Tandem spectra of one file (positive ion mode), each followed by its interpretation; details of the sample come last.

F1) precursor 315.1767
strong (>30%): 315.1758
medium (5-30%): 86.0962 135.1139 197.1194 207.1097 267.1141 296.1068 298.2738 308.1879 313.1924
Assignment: Neutral losses: C6H12O6 to 135.1139. Small ions: 86.0962 C5H12N+. Possible markers: 86.0962 (leucine or isoleucine immonium). No formula scored well. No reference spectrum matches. Eluted at 173 s.

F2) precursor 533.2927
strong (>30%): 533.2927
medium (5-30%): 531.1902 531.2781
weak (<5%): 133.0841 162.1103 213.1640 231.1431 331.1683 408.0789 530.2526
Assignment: Tentative composition C24H46NaO11+. This spectrum alone may not be enough to confirm it. Eluted at 174 s.

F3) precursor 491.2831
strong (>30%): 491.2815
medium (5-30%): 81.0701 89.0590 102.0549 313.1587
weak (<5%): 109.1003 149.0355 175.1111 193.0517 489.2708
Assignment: Ion formula C22H44NaO10+; adduct and structure open. Another ion of the same compound would help confirm this. Eluted at 179 s.

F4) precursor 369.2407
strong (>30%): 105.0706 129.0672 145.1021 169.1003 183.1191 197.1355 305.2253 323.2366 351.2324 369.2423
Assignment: Tentative composition C24H33O3+. A better scan would help confirm this. Eluted at 211 s.

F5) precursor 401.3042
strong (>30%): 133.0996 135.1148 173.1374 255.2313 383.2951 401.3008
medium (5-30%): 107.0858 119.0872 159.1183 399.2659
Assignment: Ion formula C26H41O3+; adduct and structure open. Eluted at 323 s.

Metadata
Sample origin: Homo sapiens
Mass spectrometer: maXis
Extract: 90% ethanol
Method: RP C18 LC-MS/MS positive, maXis qTOF
Material: feces (swab extract)
Project: AMG 500 antibiotics 09222016
Tags: Fecal, American Gut, antibiotic
